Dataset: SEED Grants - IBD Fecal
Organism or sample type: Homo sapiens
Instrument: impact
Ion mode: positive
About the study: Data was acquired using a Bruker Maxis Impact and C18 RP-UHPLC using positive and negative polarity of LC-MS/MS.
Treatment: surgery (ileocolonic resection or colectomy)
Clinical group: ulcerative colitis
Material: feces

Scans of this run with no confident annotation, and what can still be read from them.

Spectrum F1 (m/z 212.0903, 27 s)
103.0528 68 [C8H7+], 120.0789 564 [C8H10N+], 133.0491 84 [C5H9O4+], 135.0276 81, 136.0362 63, 148.0737 575 [C9H10NO+], 149.0769 84, 152.0323 64 [C7H6NO3+], 176.0689 999 [C10H10NO2+], 194.0792 111 [C10H12NO3+]
Annotation: Tentatively CC(O)CNc1c(O)cccc1C(=O)O or a related isomer (C10H13NO4, [M+H]+).
Candidates for C10H13NO4 [M+H]+, with the chance of each: CC(O)CNc1cc(C(=O)O)ccc1O 17% | CC(O)CNc1c(O)cccc1C(=O)O 10% | CC(O)CNc1ccc(O)c(C(=O)O)c1 (in silico) 7% | not listed 66%

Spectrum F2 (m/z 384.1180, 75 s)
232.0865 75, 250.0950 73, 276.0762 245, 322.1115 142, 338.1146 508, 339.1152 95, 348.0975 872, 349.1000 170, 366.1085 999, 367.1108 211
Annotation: C19H18N3O6+; most likely C19H17N3O6 as [M+H]+. No structure assigned.

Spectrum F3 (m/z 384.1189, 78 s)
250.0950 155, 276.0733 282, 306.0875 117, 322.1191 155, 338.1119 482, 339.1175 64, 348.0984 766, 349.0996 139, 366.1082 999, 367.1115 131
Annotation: C19H18N3O6+; most likely C19H17N3O6 as [M+H]+. No structure assigned.

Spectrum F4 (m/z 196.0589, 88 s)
80.0473 106 [C5H6N+], 108.0426 851 [C6H6NO+], 109.0244 40, 109.0457 44, 110.0579 39, 135.0428 33, 136.0373 999 [C7H6NO2+], 137.0411 72, 178.0476 255 [C9H8NO3+], 179.0509 44
Annotation: Likely N-Acetyl Mesalazine, CC(=O)Nc1ccc(O)c(C(=O)O)c1 (C9H9NO4, [M+H]+). Likely class: Benzene and substituted derivatives.
Candidates for C9H9NO4 [M+H]+, with the chance of each: N-Acetyl Mesalazine, CC(=O)Nc1ccc(O)c(C(=O)O)c1 86% | not listed 14%

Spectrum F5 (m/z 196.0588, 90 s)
80.0485 162 [C5H6N+], 108.0425 881 [C6H6NO+], 109.0456 52, 110.0584 49 [C6H8NO+], 136.0375 999 [C7H6NO2+], 137.0397 48, 150.0520 40, 154.0494 22, 178.0479 270 [C9H8NO3+], 179.0515 26
Annotation: Likely N-Acetyl Mesalazine, CC(=O)Nc1ccc(O)c(C(=O)O)c1 (C9H9NO4, [M+H]+). Likely class: Benzene and substituted derivatives.
Candidates for C9H9NO4 [M+H]+, with the chance of each: N-Acetyl Mesalazine, CC(=O)Nc1ccc(O)c(C(=O)O)c1 86% | not listed 14%

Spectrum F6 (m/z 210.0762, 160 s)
80.0494 61 [C5H6N+], 108.0432 598 [C6H6NO+], 110.0558 53, 136.0386 999 [C7H6NO2+], 137.0419 52, 164.0700 35, 192.0647 336 [C10H10NO3+], 193.0679 25, 210.0725 25 [precursor]
Annotation: Likely 2-hydroxy-5-(propanoylamino)benzoic acid, CCC(=O)Nc1ccc(O)c(C(=O)O)c1 (C10H11NO4, [M+H]+). Likely class: Benzene and substituted derivatives.
Candidates for C10H11NO4 [M+H]+, with the chance of each: 2-hydroxy-5-(propanoylamino)benzoic acid, CCC(=O)Nc1ccc(O)c(C(=O)O)c1 79% | not listed 21%

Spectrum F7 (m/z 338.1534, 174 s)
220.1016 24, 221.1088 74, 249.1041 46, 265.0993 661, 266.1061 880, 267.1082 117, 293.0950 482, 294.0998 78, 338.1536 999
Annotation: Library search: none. Formula candidates: C16H24N3O3S+ (score 0.39, explains 91%).

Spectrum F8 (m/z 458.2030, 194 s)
138.0931 826, 168.0679 172, 286.0759 226 [C12H13N3NaO4+], 299.1083 959, 300.1095 186, 303.1033 149, 304.0887 330 [C17H15NNaO3+], 317.1190 999, 318.1225 197, 321.1134 233
Annotation: Tentative composition C25H29N3NaO4+. This ion alone may not settle the call.

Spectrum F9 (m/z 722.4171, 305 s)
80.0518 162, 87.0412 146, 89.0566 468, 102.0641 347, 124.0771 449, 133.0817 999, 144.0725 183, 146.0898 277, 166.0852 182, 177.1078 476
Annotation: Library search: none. No formula scored well. Low-mass fragments fit 146.0898 C5H12N3O2+, 102.0641 C3H8N3O+.

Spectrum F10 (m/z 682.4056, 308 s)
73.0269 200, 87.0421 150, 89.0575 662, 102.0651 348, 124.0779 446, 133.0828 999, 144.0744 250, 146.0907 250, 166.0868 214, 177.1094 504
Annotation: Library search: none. No formula scored well. Low-mass fragments fit 144.0744 C5H10N3O2+, 89.0575 C4H9O2+, 87.0421 C4H7O2+, 73.0269 C3H5O2+.

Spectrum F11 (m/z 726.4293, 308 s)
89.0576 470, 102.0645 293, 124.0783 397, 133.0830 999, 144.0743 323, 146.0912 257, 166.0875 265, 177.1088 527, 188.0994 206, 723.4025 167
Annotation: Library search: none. No formula scored well. Low-mass fragments fit 144.0743 C5H10N3O2+, 89.0576 C4H9O2+.

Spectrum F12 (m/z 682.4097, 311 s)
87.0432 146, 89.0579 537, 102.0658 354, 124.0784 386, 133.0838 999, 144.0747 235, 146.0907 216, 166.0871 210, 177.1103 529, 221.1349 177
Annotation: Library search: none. No formula scored well. Low-mass fragments fit 89.0579 C4H9O2+, 87.0432 C4H7O2+.

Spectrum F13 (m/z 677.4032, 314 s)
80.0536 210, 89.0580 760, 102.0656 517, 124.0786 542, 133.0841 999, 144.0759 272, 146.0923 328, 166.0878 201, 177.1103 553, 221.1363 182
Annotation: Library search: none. No formula scored well. Low-mass fragments fit 89.0580 C4H9O2+.

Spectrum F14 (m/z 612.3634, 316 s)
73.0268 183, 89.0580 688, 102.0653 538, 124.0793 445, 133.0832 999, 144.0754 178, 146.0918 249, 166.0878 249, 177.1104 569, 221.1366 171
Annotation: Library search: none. No formula scored well. Low-mass fragments fit 89.0580 C4H9O2+, 73.0268 C3H5O2+.

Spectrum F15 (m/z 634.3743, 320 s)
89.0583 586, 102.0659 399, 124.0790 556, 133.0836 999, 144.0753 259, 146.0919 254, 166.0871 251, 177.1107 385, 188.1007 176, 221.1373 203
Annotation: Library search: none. No formula scored well. Low-mass fragments fit 89.0583 C4H9O2+.
